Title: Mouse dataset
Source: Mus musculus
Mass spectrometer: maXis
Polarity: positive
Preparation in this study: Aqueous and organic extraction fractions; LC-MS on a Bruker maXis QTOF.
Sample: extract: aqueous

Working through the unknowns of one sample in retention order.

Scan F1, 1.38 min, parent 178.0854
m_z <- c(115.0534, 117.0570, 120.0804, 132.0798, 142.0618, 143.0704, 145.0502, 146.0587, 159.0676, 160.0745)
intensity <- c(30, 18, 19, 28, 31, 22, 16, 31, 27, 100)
label <- c("C9H7+ loss of CH5NO2", "C8H7N+•", "C8H10N+ loss of C2H2O2", "C9H10N+ loss of CH2O2", NA, NA, NA, "C9H8NO+ loss of CH4O", "C10H9NO+•", "C10H10NO+ loss of H2O")
Likely 5-Hydroxytryptophol, OCCc1c[nH]c2ccc(O)cc12 (C10H11NO2, [M+H]+). Class: Indoles and derivatives. (p = 0.82).
Chance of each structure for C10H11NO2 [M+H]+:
  5-Hydroxytryptophol, OCCc1c[nH]c2ccc(O)cc12: 82%
  3-(hydroxymethyl)-2-methyl-1H-indol-5-ol, Cc1[nH]c2ccc(O)cc2c1CO: 5%
  none of these: 13%

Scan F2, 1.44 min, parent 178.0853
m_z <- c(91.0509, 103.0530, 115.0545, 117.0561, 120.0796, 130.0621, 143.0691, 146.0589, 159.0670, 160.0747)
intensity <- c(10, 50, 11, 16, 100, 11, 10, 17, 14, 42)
label <- c(NA, "C8H7+ loss of C2H5NO2", "C9H7+ loss of CH5NO2", "C8H7N+•", "C8H10N+ loss of C2H2O2", NA, NA, "C9H8NO+ loss of CH4O", "C10H9NO+•", "C10H10NO+ loss of H2O")
Ion C10H12NO2+, likely [M+H]+ of C10H11NO2; structure open. (p = 0.78)

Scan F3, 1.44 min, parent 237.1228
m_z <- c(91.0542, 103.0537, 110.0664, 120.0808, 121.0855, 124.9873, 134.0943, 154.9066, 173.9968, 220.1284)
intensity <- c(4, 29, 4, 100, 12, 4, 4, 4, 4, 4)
label <- c("C7H7+ loss of C5H10N2O3", "C8H7+ loss of C4H10N2O3", NA, "C8H10N+ loss of C4H7NO3", NA, NA, NA, NA, NA, NA)
Ion C12H17N2O3+, likely [M+H]+ of C12H16N2O3; structure open. (p = 0.88)

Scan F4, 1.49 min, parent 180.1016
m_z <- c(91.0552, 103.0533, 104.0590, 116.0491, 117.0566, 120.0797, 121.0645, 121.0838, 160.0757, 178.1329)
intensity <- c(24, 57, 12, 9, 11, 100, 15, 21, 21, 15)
label <- c(NA, "C8H7+ loss of C2H7NO2", NA, "C8H6N+ loss of C2H8O2", "C8H7N+•", "C8H10N+ loss of C2H4O2", "C8H9O+ loss of C2H5NO", NA, NA, NA)
Ion C10H14NO2+, likely [M+H]+ of C10H13NO2; structure open. (p = 0.83)

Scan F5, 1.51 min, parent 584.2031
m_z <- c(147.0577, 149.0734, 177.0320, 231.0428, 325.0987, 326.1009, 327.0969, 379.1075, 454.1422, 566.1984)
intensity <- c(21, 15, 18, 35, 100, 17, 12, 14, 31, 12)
label <- c("C5H11N2OS+", "C5H13N2OS+", NA, NA, NA, NA, NA, NA, NA, NA)
Tentative composition C21H38N5O10S2+. (p = 0.52)

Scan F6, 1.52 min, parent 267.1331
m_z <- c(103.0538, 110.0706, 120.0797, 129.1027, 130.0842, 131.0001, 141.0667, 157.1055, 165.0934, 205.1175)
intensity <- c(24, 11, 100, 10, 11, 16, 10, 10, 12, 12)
label <- c("C8H7+ loss of C5H12N2O4", NA, "C8H10N+ loss of C5H9NO4", NA, NA, NA, NA, NA, NA, NA)
Tentative composition C13H19N2O4+. (p = 0.52)

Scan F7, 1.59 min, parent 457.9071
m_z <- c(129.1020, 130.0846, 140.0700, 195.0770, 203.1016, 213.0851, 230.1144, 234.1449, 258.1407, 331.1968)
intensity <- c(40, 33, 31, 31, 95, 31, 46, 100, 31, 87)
No confident formula. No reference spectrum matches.

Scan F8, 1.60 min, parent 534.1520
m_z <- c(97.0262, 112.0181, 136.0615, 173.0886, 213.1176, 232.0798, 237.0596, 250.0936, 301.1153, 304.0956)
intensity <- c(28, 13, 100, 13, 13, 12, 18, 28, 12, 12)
No confident formula. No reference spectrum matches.

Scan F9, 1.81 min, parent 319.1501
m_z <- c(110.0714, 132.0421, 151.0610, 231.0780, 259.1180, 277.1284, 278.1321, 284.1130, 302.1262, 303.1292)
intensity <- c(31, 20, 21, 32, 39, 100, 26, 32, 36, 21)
Mass differences fit H2O + NH3 to 284.1130. No confident formula. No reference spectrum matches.

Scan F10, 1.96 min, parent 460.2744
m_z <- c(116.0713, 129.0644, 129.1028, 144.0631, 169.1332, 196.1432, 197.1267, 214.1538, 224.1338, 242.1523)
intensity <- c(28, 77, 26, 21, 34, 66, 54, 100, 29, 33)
label <- c(NA, "C5H9N2O2+", NA, NA, "C9H17N2O+", "C10H18N3O+", "C10H17N2O2+", "C10H20N3O2+", "C6H18N5O4+", "C16H20NO+")
Ion C20H38N5O7+, likely [M+H]+ of C20H37N5O7; structure open. This scan alone may not settle the call. (p = 0.90)

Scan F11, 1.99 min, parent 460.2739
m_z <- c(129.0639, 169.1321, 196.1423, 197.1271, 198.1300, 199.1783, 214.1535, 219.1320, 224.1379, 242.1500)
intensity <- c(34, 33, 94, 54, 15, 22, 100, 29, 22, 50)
label <- c(NA, "C9H17N2O+", "C10H18N3O+", "C10H17N2O2+", NA, NA, "C10H20N3O2+", "C9H19N2O4+", "C11H18N3O2+", NA)
Ion C20H38N5O7+, likely [M+H]+ of C20H37N5O7; structure open. This scan alone may not settle the call. (p = 0.90)

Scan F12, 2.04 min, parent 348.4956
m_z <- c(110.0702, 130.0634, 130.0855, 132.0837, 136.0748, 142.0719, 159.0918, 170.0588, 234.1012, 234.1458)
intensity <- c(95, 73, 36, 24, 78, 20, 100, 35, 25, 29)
No confident formula. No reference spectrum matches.

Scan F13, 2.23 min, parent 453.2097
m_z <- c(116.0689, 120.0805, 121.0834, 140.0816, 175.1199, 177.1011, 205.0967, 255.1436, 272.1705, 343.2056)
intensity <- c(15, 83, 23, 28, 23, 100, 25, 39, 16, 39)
Fragments with one fitting formula: 120.0805 C8H10N+, 116.0689 C5H10NO2+. No confident formula. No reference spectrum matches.

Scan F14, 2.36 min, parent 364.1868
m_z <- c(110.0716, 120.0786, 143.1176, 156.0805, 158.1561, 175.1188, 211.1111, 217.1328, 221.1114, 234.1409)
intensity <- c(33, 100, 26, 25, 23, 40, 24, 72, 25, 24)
Fragments with one fitting formula: 156.0805 C11H10N+. No confident formula. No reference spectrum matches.

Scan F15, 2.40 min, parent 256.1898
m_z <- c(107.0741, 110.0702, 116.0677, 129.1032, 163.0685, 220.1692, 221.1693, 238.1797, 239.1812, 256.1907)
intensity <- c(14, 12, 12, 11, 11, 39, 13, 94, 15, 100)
label <- c(NA, NA, NA, NA, NA, "C14H22NO+ loss of 2 H2O", NA, "C14H24NO2+ loss of H2O", NA, "precursor")
Ion C14H26NO3+, likely [M+H]+ of C14H25NO3; structure open. (p = 0.71)

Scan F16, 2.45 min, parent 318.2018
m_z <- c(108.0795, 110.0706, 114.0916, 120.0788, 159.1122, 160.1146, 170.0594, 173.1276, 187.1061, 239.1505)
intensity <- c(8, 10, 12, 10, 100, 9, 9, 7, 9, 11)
Fragments with one fitting formula: 114.0916 C6H12NO+. Formula candidates: C14H28N3O5+ (66% of fragment height). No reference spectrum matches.

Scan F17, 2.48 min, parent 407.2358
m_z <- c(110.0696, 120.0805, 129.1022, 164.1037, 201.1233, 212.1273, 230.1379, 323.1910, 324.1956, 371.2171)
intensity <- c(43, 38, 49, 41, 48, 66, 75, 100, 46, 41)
Fragments with one fitting formula: 120.0805 C8H10N+. No confident formula. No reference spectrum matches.

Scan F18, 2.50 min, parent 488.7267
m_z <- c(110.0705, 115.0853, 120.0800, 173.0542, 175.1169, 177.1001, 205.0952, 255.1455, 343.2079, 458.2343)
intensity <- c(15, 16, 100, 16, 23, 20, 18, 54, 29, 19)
Fragments with one fitting formula: 173.0542 C6H9N2O4+, 120.0800 C8H10N+, 115.0853 C5H11N2O+. No confident formula. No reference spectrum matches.

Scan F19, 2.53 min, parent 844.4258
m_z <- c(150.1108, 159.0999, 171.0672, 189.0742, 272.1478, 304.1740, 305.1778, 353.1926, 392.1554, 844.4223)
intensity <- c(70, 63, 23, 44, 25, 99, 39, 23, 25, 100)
Fragments with one fitting formula: 150.1108 C6H16NO3+. No confident formula. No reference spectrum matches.

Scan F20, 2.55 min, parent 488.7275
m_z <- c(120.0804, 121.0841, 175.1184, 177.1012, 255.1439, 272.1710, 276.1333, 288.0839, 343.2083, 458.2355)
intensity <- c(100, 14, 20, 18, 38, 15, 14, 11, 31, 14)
Fragments with one fitting formula: 120.0804 C8H10N+. No confident formula. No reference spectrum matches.

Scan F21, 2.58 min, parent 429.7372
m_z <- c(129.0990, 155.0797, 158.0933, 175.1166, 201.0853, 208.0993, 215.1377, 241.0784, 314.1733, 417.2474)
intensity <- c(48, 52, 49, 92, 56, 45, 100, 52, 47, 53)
No confident formula. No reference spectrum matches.

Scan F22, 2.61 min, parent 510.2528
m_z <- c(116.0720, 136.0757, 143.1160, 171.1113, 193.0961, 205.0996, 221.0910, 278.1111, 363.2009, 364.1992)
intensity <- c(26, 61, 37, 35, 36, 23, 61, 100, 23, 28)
Fragments with one fitting formula: 136.0757 C8H10NO+. No confident formula. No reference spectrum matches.

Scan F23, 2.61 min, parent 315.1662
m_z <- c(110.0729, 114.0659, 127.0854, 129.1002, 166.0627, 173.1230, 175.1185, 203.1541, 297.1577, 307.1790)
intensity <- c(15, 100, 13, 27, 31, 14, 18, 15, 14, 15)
No confident formula. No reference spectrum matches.

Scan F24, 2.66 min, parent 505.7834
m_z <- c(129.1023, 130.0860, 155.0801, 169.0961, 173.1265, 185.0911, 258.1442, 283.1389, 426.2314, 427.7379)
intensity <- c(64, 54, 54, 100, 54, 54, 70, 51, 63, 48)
No confident formula. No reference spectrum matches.

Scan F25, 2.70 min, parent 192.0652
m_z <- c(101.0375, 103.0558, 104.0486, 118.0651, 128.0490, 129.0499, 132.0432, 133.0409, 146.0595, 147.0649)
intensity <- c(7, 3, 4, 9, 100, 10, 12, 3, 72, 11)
label <- c("C8H5+ loss of C2H5NO3", NA, NA, "C8H8N+ loss of C2H2O3", "C9H6N+ loss of CH2O2 + H2O", NA, "C8H6NO+ loss of C2H4O2", NA, "C9H8NO+ loss of CH2O2", NA)
Likely (2-oxo-2,3-dihydro-1H-indol-3-yl)acetic acid, O=C(O)CC1C(O)=Nc2ccccc21 (C10H9NO3, [M+H]+). (p = 0.85).
Chance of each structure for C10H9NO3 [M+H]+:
  (2-oxo-2,3-dihydro-1H-indol-3-yl)acetic acid, O=C(O)CC1C(O)=Nc2ccccc21: 85%
  none of these: 15%

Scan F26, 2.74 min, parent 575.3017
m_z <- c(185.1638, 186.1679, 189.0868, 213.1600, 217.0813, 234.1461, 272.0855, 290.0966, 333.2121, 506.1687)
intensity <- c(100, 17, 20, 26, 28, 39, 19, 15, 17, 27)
No confident formula. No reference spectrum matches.

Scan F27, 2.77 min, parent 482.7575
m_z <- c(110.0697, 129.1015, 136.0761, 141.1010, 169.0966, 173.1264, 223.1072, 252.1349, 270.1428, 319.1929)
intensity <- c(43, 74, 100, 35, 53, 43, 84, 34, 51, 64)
Fragments with one fitting formula: 136.0761 C8H10NO+. No confident formula. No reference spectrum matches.

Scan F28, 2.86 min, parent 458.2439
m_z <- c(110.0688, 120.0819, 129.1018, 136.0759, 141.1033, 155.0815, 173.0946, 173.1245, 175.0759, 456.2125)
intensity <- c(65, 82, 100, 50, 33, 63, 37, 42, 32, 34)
Fragments with one fitting formula: 136.0759 C8H10NO+. No confident formula. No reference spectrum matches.

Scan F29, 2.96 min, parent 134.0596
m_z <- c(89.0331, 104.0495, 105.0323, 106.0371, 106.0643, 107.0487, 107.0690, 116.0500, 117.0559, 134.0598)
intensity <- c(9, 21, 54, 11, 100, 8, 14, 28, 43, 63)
label <- c(NA, "C7H6N+ loss of CH2O", "C7H5O+ loss of CH3N", NA, "C7H8N+ loss of CO", "C7H7O+ loss of HCN", NA, "C8H6N+ loss of H2O", "C8H7N+•", "precursor")
Ion C8H8NO+, likely [M+H]+ of C8H7NO; structure open. (p = 0.77).
Chance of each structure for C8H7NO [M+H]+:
  2-Oxindole, O=C1Cc2ccccc2N1: 22%
  5-hydroxyindole, Oc1ccc2[nH]ccc2c1: 6%
  2H-1,2-benzoxazine, C1=Cc2ccccc2ON1: 4%
  4-Hydroxyindole, Oc1cccc2[nH]ccc12: 3%
  none of these: 65%

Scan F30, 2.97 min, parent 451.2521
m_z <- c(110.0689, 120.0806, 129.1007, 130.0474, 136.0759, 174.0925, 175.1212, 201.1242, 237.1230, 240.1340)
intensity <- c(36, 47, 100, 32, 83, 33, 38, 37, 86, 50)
Fragments with one fitting formula: 136.0759 C8H10NO+, 120.0806 C8H10N+. No confident formula. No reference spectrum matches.
